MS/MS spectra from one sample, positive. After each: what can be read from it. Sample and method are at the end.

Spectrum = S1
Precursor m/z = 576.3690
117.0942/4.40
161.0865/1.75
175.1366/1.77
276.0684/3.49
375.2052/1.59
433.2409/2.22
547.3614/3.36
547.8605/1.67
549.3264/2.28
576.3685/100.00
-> Unassigned. Elutes at 455 s.

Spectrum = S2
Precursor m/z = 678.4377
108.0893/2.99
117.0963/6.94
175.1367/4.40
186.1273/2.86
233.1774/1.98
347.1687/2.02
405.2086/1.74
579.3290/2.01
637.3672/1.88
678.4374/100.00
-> No confident match or formula. Elutes at 476 s.

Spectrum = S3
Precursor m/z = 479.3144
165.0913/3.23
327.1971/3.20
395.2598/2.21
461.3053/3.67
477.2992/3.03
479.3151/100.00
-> Precursor loses H2O to 461.3053. Tentative composition C29H44NaO4+. Estimated probability 0.72. Elutes at 465 s.

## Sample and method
Organism or sample type: Mus musculus
Instrument: impact
Treatment: Trypanosoma cruzi infection (CL+Luc)
Health: Chagas disease (infected)
Infection phase: post
Latitude and longitude as deposited: 32.84 N, 117.26 W
Material: feces
Extract: 50% methanol
Time: day 64 post-infection
Method: LC-MS C18 positive ESI, maXis Impact
Tags: Chagas, fecal, Trypanosoma cruzi
